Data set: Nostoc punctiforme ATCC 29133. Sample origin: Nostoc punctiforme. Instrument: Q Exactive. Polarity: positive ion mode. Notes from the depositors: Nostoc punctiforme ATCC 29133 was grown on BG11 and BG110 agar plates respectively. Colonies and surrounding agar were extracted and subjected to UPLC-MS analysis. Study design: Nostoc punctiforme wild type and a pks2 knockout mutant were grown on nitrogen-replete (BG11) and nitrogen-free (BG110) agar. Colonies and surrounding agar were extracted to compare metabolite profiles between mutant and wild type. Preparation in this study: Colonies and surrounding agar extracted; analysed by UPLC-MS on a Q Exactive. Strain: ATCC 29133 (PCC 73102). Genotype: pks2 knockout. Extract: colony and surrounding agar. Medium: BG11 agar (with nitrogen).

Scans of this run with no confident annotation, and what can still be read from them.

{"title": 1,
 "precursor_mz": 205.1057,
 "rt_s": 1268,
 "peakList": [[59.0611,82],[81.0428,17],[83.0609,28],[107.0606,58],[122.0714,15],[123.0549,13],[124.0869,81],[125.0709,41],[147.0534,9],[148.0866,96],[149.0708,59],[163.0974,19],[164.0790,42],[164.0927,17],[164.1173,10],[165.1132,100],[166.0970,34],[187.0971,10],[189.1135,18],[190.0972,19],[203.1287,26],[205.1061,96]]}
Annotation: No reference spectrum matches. Formula: undetermined. Low-mass fragments fit 163.0974 C7H15O4+, 125.0709 C6H9N2O+, 124.0869 C6H10N3+, 122.0714 C6H8N3+, 107.0606 C6H7N2+, 83.0609 C4H7N2+, 59.0611 C2H7N2+.

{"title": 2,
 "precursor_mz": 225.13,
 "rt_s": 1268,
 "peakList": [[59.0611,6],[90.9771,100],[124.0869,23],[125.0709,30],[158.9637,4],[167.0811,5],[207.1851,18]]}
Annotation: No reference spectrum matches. Formula: undetermined.

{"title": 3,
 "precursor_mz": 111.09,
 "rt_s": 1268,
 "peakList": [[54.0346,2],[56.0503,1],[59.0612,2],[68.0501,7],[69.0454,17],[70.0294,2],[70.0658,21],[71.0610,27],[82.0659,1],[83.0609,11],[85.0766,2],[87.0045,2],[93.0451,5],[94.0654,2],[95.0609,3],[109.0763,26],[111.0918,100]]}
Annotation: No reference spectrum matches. Formula: undetermined. Low-mass fragments fit 109.0763 C6H9N2+, 94.0654 C6H8N+.

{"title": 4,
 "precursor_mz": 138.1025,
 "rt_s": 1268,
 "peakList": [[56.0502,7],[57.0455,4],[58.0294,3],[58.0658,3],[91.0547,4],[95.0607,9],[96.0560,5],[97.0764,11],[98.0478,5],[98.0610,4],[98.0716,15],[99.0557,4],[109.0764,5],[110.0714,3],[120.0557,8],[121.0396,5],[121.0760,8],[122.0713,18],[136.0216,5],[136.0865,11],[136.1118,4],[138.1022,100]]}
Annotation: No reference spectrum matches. Formula: undetermined. Low-mass fragments fit 122.0713 C6H8N3+, 121.0760 C7H9N2+, 110.0714 C5H8N3+, 109.0764 C6H9N2+, 98.0716 C4H8N3+, 97.0764 C5H9N2+, 96.0560 C4H6N3+, 95.0607 C5H7N2+, 91.0547 C7H7+, 58.0658 C3H8N+.

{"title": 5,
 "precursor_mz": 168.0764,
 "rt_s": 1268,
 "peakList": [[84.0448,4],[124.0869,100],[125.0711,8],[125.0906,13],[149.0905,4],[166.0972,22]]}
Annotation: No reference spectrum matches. Formula: undetermined. Low-mass fragments fit 125.0711 C6H9N2O+, 124.0869 C6H10N3+.

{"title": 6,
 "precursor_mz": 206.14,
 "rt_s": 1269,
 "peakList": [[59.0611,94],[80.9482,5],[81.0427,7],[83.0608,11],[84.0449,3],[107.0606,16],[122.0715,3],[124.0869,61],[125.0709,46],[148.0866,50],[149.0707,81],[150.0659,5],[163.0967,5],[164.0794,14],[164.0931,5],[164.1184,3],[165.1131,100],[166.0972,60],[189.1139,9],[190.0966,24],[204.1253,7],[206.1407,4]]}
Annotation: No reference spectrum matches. Formula: undetermined. Low-mass fragments fit 164.0931 C7H10N5+, 124.0869 C6H10N3+, 107.0606 C6H7N2+, 83.0608 C4H7N2+, 59.0611 C2H7N2+.

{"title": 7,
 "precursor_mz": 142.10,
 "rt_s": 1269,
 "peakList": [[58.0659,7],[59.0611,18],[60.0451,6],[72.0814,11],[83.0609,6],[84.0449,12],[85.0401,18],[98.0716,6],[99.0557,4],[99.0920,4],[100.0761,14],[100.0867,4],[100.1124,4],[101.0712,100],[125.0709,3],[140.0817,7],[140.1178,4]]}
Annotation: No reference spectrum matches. Formula: undetermined. Low-mass fragments fit 72.0814 C4H10N+, 60.0451 C2H6NO+, 59.0611 C2H7N2+.

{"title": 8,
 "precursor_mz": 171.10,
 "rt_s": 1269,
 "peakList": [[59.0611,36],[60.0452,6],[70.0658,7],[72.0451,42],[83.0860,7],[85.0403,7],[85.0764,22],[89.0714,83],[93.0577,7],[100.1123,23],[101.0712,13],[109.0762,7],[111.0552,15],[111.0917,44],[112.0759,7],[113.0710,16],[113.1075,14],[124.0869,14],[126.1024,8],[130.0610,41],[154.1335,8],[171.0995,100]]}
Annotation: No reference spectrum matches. Formula: undetermined. Low-mass fragments fit 124.0869 C6H10N3+, 113.1075 C6H13N2+, 113.0710 C5H9N2O+, 112.0759 C6H10NO+, 111.0917 C6H11N2+, 111.0552 C5H7N2O+, 109.0762 C6H9N2+, 101.0712 C4H9N2O+.

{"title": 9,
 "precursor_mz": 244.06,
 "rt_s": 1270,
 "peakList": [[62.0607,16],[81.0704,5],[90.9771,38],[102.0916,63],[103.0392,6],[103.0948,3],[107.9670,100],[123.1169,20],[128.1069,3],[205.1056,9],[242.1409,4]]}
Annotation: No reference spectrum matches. Formula: undetermined. Low-mass fragments fit 103.0392 C4H7O3+, 102.0916 C5H12NO+, 62.0607 C2H8NO+.

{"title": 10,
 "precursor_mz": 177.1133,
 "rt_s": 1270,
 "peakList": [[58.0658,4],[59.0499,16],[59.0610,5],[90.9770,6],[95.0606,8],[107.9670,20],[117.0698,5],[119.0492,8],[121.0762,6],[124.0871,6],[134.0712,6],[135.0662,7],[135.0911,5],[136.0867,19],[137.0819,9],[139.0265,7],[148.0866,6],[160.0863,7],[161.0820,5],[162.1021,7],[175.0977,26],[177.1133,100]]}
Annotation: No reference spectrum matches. Formula: undetermined. Low-mass fragments fit 134.0712 C7H8N3+, 124.0871 C6H10N3+, 121.0762 C7H9N2+, 117.0698 C9H9+, 95.0606 C5H7N2+, 59.0610 C2H7N2+, 59.0499 C3H7O+, 58.0658 C3H8N+.

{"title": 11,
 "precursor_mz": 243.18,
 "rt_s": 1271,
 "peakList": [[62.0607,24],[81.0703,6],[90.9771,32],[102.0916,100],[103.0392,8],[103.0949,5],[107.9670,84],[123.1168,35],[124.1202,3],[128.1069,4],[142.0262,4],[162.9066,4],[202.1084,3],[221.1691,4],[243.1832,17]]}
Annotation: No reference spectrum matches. Formula: undetermined. Low-mass fragments fit 102.0916 C5H12NO+, 81.0703 C6H9+, 62.0607 C2H8NO+.

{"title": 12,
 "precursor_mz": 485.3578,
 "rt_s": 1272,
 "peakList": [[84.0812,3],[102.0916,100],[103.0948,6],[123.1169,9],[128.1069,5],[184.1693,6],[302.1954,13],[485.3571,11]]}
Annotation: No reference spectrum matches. Formula: undetermined. Low-mass fragments fit 123.1169 C9H15+, 102.0916 C5H12NO+.

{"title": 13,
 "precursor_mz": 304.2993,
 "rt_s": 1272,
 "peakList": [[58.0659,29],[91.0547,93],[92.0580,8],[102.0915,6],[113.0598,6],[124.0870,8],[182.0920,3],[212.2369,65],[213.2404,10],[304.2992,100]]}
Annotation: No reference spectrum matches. Formula: undetermined. Low-mass fragments fit 102.0915 C5H12NO+, 91.0547 C7H7+.

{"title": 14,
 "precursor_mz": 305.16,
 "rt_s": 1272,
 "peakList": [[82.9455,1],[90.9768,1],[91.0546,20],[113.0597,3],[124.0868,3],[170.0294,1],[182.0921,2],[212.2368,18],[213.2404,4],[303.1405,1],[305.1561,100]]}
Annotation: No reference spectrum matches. Formula: undetermined. Low-mass fragments fit 124.0868 C6H10N3+, 113.0597 C6H9O2+, 91.0546 C7H7+.

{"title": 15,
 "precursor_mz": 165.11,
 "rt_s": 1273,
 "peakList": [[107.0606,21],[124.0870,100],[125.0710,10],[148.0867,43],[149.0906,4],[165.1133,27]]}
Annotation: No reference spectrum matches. Formula: undetermined.

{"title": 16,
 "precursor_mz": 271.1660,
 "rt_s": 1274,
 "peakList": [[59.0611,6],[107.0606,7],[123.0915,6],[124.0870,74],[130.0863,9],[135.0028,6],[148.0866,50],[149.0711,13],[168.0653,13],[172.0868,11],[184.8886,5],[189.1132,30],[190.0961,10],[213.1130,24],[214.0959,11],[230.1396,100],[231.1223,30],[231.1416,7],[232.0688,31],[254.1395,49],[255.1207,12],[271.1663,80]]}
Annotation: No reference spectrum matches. Formula: undetermined. Low-mass fragments fit 130.0863 C6H12NO2+, 124.0870 C6H10N3+, 123.0915 C7H11N2+, 107.0606 C6H7N2+.

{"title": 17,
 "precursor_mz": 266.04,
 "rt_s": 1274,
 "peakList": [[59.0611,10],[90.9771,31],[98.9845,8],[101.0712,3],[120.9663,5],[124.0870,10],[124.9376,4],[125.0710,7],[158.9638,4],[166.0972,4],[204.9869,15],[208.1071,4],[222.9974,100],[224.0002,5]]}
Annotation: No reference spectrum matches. Formula: undetermined. Low-mass fragments fit 59.0611 C2H7N2+.

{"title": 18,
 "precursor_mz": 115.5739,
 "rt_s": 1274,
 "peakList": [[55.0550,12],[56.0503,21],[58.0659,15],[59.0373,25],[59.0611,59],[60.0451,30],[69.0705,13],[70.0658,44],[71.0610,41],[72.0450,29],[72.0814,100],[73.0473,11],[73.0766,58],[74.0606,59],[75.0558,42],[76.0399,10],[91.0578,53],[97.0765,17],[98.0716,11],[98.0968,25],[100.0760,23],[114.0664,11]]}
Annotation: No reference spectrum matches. Formula: undetermined.

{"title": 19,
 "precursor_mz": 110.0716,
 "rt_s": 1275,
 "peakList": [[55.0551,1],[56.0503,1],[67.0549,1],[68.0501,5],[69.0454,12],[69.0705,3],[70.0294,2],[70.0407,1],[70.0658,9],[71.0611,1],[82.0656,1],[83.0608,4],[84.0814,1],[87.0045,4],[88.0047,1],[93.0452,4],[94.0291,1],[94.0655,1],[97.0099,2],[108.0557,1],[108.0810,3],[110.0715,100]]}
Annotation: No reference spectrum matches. Formula: undetermined. Low-mass fragments fit 108.0557 C5H6N3+, 93.0452 C5H5N2+, 83.0608 C4H7N2+, 82.0656 C5H8N+, 69.0705 C5H9+, 69.0454 C3H5N2+, 68.0501 C4H6N+, 67.0549 C5H7+.

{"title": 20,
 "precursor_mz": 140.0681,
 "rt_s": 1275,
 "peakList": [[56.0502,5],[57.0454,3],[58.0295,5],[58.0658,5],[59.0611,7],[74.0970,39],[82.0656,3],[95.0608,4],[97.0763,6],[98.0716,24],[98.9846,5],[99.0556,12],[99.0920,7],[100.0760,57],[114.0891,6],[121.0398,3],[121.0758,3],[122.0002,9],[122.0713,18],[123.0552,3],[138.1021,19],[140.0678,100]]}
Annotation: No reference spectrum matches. Formula: undetermined. Low-mass fragments fit 100.0760 C5H10NO+, 99.0556 C4H7N2O+, 98.0716 C4H8N3+, 95.0608 C5H7N2+, 58.0658 C3H8N+.

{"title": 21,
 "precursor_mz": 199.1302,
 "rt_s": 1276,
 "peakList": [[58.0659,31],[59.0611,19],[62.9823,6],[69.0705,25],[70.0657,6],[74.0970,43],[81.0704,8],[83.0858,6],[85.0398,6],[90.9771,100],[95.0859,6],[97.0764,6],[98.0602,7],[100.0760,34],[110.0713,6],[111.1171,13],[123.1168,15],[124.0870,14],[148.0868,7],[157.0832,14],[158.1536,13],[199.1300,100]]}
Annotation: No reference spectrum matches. Formula: undetermined. Low-mass fragments fit 124.0870 C6H10N3+, 110.0713 C5H8N3+.

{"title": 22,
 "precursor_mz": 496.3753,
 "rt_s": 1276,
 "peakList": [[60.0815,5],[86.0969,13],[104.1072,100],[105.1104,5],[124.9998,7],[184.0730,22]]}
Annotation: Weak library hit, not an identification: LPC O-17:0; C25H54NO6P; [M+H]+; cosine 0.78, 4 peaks. Formula: undetermined. Low-mass fragments fit 104.1072 C5H14NO+, 86.0969 C5H12N+, 60.0815 C3H10N+.
